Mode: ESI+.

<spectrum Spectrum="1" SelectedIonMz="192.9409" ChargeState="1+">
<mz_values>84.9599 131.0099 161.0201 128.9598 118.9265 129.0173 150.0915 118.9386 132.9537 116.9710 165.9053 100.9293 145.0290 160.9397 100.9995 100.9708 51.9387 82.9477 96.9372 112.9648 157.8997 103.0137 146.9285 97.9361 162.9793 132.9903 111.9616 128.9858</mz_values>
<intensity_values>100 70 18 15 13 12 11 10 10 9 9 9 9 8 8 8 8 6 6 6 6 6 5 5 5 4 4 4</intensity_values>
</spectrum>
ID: Reads as inorganic or metal-containing ion. RT = 18.5 min

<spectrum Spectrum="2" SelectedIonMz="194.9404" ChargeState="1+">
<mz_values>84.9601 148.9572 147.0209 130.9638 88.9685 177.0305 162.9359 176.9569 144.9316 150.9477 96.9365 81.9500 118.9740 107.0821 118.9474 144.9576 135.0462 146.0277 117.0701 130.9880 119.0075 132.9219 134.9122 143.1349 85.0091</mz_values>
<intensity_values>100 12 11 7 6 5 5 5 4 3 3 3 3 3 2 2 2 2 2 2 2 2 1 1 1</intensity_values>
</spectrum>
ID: Reads as inorganic or metal-containing ion. RT = 18.4 min

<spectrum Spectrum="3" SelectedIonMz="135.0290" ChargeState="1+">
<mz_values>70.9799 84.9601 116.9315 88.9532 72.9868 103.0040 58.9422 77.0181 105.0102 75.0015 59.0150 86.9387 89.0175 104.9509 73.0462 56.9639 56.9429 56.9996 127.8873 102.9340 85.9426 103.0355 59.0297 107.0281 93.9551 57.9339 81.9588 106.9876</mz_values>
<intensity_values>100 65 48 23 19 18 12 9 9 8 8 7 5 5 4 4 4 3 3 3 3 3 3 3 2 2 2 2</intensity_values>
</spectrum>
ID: Reads as inorganic or metal-containing ion. RT = 18.4 min

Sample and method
Instrument: 6545 Q-TOF LC/MS
Preparation in this study: BALF extracted with chloroform-methanol-water (1:3:1); LC-MS/MS on Agilent 6545 Q-TOF, Poroshell 120 SB-C18 column (2.1x100 mm, 2.7 um), positive mode.
This injection: run type: pooled QC
Dataset: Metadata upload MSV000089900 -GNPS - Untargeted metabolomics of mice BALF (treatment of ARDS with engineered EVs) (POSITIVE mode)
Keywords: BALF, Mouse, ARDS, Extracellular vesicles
